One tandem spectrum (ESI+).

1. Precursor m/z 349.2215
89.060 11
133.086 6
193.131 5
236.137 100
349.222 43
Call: Fragments with one fitting formula: 133.086 C6H13O3+, 89.060 C4H9O2+. Elutes at 289 s.

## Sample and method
Source given for the study: environmental samples
Instrument: Q Exactive
Study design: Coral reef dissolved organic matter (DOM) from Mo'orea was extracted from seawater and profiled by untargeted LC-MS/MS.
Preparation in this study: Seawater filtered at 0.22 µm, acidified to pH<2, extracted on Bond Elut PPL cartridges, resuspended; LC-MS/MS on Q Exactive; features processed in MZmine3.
Setting: coral reef, Mo'orea
Material: seawater DOM (PPL extract)
Method: Q Exactive LC-MS/MS, PPL extract
Title: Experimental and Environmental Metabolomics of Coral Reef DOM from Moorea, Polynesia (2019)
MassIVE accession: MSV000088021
